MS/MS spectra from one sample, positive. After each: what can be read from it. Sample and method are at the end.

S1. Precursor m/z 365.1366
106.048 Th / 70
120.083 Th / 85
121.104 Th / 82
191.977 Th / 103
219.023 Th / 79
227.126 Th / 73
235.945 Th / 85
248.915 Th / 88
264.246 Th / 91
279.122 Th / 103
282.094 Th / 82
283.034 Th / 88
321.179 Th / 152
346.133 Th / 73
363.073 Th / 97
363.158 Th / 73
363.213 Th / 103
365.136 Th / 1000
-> Ion formula probably C20H22NaO5+. This ion alone may not settle the call. RT = 2.7 min

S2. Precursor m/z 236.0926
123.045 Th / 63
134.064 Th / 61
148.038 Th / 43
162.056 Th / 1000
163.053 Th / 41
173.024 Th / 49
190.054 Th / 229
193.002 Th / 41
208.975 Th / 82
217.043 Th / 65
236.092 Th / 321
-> Likely formula C12H13NO4 ([M+H]+, ion C12H14NO4+). RT = 2.9 min.
Chance of each structure for C12H13NO4 [M+H]+: CCOC(=O)CC1C(=O)Nc2ccc(O)cc21 (in silico) 0.13 | ethyl 2-(6-hydroxy-2-oxo-1,3-dihydroindol-3-yl)acetate, CCOC(=O)CC1C(=O)Nc2cc(O)ccc21 0.04 | something else 0.83
Fragment ions: 123.045 C7H7O2+ | 148.038 C8H6NO2+ (loss of C4H8O2) | 162.056 C9H8NO2+ (loss of C3H6O2) | 236.092 C12H14NO4+ precursor

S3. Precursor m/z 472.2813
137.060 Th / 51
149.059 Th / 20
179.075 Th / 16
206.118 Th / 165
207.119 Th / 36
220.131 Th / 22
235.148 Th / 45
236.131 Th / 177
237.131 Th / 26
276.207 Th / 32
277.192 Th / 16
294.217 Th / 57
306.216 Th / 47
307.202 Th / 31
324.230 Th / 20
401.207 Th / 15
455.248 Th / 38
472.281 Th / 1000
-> Ion formula probably C26H38N3O5+. RT = 2.6 min.
Chance of each structure for C26H37N3O5 [M+H]+: COc1cc(CCC(=O)NCCCN(CCCCN)C(=O)CCc2ccc(O)cc2)ccc1O (in silico) 0.07 | COc1cc(CCC(=O)NCCCCNCCCNC(=O)CCc2ccc(O)cc2)ccc1O (in silico) 0.03 | something else 0.90
Fragment ions: 137.060 C8H9O2+ | 149.059 C9H9O2+ | 206.118 C12H16NO2+ | 235.148 C18H19+ | 276.207 C16H26N3O+ | 277.192 C16H25N2O2+ | 294.217 C16H28N3O2+ | 307.202 C17H27N2O3+ | 401.207 C22H29N2O5+ (loss of C4H9N) | 472.281 C26H38N3O5+ precursor

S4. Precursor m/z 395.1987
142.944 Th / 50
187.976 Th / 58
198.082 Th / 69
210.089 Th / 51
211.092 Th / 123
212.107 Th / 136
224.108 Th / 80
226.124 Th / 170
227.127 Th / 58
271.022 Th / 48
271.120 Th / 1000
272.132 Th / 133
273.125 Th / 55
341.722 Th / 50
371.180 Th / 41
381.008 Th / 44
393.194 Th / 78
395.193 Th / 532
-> Likely formula C23H26N2O4 ([M+H]+, ion C23H27N2O4+). A better scan would help confirm this. RT = 3.0 min.
Fragment ions: 212.107 C14H14NO+ | 224.108 C15H14NO+ | 226.124 C15H16NO+ | 395.193 C23H27N2O4+ precursor

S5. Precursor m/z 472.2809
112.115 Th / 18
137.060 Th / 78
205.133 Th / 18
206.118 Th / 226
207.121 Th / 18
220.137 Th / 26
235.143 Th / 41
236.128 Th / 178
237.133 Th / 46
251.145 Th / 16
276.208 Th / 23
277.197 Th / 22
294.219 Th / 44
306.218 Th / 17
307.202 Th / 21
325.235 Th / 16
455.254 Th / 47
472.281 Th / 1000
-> Ion formula probably C26H38N3O5+. RT = 2.6 min.
Chance of each structure for C26H37N3O5 [M+H]+: COc1cc(CCC(=O)NCCCN(CCCCN)C(=O)CCc2ccc(O)cc2)ccc1O (in silico) 0.07 | COc1cc(CCC(=O)NCCCCNCCCNC(=O)CCc2ccc(O)cc2)ccc1O (in silico) 0.03 | something else 0.90
Fragment ions: 137.060 C8H9O2+ | 205.133 C12H17N2O+ | 206.118 C12H16NO2+ | 235.143 C13H19N2O2+ | 236.128 C13H18NO3+ | 276.208 C16H26N3O+ | 277.197 C21H25+ | 306.218 C17H28N3O2+ | 307.202 C17H27N2O3+ | 455.254 C26H35N2O5+ (loss of NH3) | 472.281 C26H38N3O5+ precursor

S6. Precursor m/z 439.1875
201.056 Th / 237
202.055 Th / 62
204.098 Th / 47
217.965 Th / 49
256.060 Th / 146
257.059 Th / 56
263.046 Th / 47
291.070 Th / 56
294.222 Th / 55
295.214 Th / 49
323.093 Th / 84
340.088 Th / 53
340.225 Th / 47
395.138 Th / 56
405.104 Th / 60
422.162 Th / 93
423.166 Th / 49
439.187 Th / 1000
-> Ion formula probably C24H27N2O6+. A better scan would help confirm this. RT = 2.7 min.
Fragment ions: 256.060 C14H10NO4+ | 323.093 C19H15O5+ | 422.162 C24H24NO6+ (loss of NH3) | 439.187 C24H27N2O6+ precursor

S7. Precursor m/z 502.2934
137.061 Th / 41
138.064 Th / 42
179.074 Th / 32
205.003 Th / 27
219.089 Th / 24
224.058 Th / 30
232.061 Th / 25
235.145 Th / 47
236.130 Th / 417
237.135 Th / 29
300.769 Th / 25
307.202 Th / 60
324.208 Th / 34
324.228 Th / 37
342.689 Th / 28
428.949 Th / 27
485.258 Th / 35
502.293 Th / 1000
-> Ion formula probably C27H40N3O6+. A better scan would help confirm this. RT = 2.7 min.
Fragment ions: 137.061 C8H9O2+ | 232.061 C12H10NO4+ | 235.145 C13H19N2O2+ | 236.130 C13H18NO3+ | 307.202 C17H27N2O3+ | 324.208 C20H26N3O+ | 324.228 C17H30N3O3+ | 502.293 C27H40N3O6+ precursor

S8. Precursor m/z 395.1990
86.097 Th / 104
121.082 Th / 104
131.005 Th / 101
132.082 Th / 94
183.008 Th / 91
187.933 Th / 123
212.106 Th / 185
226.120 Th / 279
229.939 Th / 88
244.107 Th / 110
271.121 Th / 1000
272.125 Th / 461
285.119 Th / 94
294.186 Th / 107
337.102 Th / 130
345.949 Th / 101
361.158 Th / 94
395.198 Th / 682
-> Ion formula probably C23H27N2O4+. A better scan would help confirm this. RT = 2.9 min.
Fragment ions: 86.097 C5H12N+ | 132.082 C9H10N+ | 212.106 C14H14NO+ | 294.186 C20H24NO+ | 361.158 C22H21N2O3+ (loss of CH6O) | 395.198 C23H27N2O4+ precursor

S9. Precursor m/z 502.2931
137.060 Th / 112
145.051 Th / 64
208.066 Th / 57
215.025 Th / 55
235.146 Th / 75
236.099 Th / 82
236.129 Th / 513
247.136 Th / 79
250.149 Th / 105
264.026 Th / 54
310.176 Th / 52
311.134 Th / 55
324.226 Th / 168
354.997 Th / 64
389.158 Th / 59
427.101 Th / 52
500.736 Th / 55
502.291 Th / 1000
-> Ion formula probably C27H40N3O6+. A better scan would help confirm this. RT = 2.7 min.
Fragment ions: 137.060 C8H9O2+ | 145.051 C6H9O4+ | 235.146 C13H19N2O2+ | 236.129 C13H18NO3+ | 264.026 C10H6N3O6+ | 310.176 C15H24N3O4+ | 502.291 C27H40N3O6+ precursor

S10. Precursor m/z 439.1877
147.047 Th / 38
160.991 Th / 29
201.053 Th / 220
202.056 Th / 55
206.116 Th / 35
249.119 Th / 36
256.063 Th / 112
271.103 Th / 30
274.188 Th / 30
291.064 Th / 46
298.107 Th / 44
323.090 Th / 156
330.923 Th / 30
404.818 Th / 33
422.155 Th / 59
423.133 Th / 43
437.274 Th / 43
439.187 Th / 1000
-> Ion formula probably C24H27N2O6+. A better scan would help confirm this. RT = 2.7 min

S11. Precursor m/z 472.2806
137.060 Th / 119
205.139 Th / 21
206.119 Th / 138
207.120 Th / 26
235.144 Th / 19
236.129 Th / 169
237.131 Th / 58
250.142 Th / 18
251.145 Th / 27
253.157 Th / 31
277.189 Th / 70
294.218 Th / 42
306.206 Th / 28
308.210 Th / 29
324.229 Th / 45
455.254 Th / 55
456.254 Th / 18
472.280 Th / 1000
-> Likely formula C26H37N3O5 ([M+H]+, ion C26H38N3O5+). Class: Phenols. A better scan would help confirm this. RT = 2.6 min.
Fragment ions: 137.060 C8H9O2+ | 206.119 C12H16NO2+ | 235.144 C13H19N2O2+ | 236.129 C13H18NO3+ | 250.142 C14H20NO3+ | 251.145 C18H19O+ | 253.157 C13H21N2O3+ | 294.218 C16H28N3O2+ | 306.206 C18H28NO3+ | 324.229 C17H30N3O3+ | 455.254 C26H35N2O5+ (loss of NH3) | 472.280 C26H38N3O5+ precursor

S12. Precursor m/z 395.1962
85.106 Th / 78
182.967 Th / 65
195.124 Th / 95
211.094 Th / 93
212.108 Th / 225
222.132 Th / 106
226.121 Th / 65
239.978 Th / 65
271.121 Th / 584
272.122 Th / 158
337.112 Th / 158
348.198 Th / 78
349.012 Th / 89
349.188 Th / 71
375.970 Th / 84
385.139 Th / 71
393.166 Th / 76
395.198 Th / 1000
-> Ion formula probably C23H27N2O4+. RT = 2.9 min

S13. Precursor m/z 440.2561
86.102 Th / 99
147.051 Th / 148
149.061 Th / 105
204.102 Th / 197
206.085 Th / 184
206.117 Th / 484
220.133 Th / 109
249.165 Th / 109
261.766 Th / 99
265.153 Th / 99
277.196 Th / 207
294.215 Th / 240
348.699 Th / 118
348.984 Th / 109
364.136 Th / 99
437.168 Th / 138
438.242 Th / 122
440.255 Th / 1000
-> The ion is C25H34N3O4+. A better scan would help confirm this. RT = 2.6 min

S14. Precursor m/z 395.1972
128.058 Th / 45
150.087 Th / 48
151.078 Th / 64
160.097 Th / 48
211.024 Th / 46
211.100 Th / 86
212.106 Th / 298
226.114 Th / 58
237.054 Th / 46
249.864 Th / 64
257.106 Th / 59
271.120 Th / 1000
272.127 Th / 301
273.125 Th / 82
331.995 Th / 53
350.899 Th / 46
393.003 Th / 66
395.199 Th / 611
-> Likely formula C23H26N2O4 ([M+H]+, ion C23H27N2O4+). RT = 3.0 min.
Fragment ions: 160.097 C7H14NO3+ | 212.106 C14H14NO+ | 237.054 C15H9O3+ | 272.127 C16H18NO3+ | 395.199 C23H27N2O4+ precursor

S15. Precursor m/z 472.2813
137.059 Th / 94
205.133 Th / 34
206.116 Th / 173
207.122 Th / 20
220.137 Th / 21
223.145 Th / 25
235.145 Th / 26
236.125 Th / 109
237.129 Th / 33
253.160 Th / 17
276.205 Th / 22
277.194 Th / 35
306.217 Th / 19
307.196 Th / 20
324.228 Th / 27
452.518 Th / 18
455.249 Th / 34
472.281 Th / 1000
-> Ion formula probably C26H38N3O5+. RT = 2.7 min.
Chance of each structure for C26H37N3O5 [M+H]+: COc1cc(CCC(=O)NCCCN(CCCCN)C(=O)CCc2ccc(O)cc2)ccc1O (in silico) 0.07 | COc1cc(CCC(=O)NCCCCNCCCNC(=O)CCc2ccc(O)cc2)ccc1O (in silico) 0.03 | something else 0.90
Fragment ions: 137.059 C8H9O2+ | 205.133 C12H17N2O+ | 206.116 C12H16NO2+ | 223.145 C12H19N2O2+ | 235.145 C13H19N2O2+ | 236.125 C8H18N3O5+ | 253.160 C18H21O+ | 277.194 C21H25+ | 306.217 C17H28N3O2+ | 324.228 C17H30N3O3+ | 472.281 C26H38N3O5+ precursor

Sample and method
Source: Homo sapiens
Mass spectrometer: impact
Clinical group: healthy
Method: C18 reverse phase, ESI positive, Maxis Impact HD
Time: day 18
Material: feces
Extract: ethanol-water (9:1)
Data set: Malawi Legume Study
Keywords: Stool, metabolomics
